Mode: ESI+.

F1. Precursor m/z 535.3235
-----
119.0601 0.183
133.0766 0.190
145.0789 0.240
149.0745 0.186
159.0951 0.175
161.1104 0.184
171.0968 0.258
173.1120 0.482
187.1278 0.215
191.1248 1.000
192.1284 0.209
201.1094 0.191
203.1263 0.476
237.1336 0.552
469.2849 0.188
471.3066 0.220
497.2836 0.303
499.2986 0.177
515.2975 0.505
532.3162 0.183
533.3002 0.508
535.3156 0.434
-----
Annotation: Mass differences fit CH2O2 + H2O to 471.3066. Fragments with one fitting formula: 119.0601 C7H7N2+. RT = 3.8 min

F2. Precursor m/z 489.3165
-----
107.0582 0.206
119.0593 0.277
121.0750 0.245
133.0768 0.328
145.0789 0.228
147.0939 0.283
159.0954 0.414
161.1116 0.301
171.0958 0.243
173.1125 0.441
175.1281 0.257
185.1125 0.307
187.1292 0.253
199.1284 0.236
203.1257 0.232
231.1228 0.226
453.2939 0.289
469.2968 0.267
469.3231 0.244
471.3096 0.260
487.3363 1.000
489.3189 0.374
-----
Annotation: Mass differences fit 2 H2O to 453.2939. RT = 3.8 min

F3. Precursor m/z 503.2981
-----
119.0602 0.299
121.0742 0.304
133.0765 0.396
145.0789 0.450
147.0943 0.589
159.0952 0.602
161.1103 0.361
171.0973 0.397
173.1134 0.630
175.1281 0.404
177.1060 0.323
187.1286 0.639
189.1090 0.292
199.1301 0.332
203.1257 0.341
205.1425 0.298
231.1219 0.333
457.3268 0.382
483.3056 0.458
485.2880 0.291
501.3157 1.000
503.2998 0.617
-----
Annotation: Fragments with one fitting formula: 133.0765 C8H9N2+, 119.0602 C7H7N2+. RT = 3.8 min

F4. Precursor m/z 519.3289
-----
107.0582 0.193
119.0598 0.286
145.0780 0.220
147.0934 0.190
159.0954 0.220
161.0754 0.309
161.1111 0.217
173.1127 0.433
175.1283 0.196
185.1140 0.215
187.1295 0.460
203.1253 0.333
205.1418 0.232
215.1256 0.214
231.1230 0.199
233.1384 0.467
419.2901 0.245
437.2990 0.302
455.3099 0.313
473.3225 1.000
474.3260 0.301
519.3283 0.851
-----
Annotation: Mass differences fit CH2O2 to 473.3225. RT = 3.8 min

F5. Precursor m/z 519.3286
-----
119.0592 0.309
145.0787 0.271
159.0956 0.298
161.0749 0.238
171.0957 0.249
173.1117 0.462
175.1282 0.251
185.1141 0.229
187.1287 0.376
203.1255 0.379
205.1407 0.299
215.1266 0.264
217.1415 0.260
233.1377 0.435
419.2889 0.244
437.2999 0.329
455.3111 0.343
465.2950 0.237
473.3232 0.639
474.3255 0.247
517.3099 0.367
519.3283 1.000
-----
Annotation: Mass differences fit CH2O2 to 473.3232, 3 H2O to 465.2950, CH2O2 + H2O to 455.3111. RT = 3.8 min

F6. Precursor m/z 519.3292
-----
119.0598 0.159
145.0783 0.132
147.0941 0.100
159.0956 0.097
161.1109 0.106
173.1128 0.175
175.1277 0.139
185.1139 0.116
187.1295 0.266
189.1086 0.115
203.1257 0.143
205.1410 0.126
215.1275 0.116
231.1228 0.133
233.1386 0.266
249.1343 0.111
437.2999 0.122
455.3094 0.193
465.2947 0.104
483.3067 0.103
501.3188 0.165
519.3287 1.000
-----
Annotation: Mass differences fit H2O to 501.3188, 2 H2O to 483.3067. RT = 3.9 min

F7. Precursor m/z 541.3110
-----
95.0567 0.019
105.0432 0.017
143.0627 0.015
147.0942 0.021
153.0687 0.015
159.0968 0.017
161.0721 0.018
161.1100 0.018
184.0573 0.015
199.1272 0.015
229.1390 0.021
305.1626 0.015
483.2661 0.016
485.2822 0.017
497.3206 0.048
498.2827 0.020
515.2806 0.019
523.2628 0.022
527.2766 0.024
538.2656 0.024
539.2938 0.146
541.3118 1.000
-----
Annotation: Mass differences fit CO2 to 497.3206. RT = 3.9 min

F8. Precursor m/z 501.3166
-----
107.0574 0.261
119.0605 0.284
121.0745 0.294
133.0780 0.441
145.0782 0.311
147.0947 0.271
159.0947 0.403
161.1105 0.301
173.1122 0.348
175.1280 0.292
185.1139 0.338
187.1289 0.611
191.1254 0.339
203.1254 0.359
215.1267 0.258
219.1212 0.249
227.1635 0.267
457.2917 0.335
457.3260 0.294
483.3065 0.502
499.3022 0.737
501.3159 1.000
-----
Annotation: Mass differences fit CO2 to 457.3260. Fragments with one fitting formula: 119.0605 C7H7N2+. RT = 3.9 min

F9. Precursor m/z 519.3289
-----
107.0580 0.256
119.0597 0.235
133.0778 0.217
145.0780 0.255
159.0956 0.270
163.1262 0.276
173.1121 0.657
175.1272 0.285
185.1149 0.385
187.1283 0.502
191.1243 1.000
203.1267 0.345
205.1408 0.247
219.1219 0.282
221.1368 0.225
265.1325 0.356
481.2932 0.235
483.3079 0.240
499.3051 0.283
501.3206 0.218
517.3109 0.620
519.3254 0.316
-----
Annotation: Mass differences fit 2 H2O to 483.3079. RT = 3.9 min

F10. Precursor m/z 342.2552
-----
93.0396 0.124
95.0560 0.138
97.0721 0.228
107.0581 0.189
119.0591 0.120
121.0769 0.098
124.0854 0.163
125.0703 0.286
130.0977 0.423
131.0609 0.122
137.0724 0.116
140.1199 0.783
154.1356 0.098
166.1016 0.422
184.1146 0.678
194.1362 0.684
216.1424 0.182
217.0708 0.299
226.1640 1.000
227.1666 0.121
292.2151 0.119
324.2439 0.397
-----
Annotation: Mass differences fit H2O to 324.2439. Fragments with one fitting formula: 130.0977 C5H12N3O+. RT = 3.9 min

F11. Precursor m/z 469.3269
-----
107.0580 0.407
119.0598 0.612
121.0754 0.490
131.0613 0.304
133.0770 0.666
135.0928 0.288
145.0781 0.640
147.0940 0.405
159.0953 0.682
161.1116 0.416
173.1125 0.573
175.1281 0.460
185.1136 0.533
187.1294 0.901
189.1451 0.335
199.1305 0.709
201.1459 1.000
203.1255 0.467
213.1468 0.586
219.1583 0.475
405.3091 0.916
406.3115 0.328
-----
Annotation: Mass differences fit CH2O2 + H2O to 405.3091. RT = 4.0 min

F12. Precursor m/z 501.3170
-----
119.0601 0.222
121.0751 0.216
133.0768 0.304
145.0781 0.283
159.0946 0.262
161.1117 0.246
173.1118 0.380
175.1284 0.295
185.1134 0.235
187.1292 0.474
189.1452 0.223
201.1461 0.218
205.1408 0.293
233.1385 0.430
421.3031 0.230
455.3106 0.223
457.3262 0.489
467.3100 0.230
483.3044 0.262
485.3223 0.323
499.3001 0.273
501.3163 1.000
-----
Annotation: Mass differences fit H2O to 483.3044, CO2 to 457.3262, CH2O2 to 455.3106. Fragments with one fitting formula: 119.0601 C7H7N2+. RT = 4.0 min

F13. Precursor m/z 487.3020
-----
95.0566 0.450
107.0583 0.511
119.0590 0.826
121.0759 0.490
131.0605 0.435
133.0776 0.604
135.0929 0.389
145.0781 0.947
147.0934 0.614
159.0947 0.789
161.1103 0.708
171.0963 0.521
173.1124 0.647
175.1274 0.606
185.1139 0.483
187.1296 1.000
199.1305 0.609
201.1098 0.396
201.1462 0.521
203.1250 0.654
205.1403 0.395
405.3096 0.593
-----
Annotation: Fragments with one fitting formula: 131.0605 C8H7N2+, 121.0759 C7H9N2+. RT = 4.0 min

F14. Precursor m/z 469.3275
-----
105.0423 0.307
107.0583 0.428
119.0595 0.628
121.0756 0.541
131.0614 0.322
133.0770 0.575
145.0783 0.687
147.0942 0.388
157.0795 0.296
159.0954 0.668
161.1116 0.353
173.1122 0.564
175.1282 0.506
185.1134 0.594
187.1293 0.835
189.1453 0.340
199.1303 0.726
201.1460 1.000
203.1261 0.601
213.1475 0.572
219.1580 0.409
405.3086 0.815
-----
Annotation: Fragments with one fitting formula: 121.0756 C7H9N2+. RT = 4.0 min

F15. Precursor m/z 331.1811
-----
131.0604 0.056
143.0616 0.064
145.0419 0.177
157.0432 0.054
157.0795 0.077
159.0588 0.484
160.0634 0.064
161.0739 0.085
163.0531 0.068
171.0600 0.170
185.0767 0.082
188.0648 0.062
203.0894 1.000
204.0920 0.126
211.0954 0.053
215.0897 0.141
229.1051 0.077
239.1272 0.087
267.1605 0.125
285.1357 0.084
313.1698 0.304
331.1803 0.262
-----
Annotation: Formula candidates: C14H27N4O3S+ (60% of fragment height). Mass differences fit H2O to 313.1698. Fragments with one fitting formula: 131.0604 C8H7N2+. RT = 4.0 min

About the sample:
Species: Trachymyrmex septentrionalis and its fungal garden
Mass spectrometer: impact HD
Run details: material: fungus garden; latitude and longitude as deposited: 39.87 N, 74.53 W; extract: dichloromethane:methanol 2:1
Title: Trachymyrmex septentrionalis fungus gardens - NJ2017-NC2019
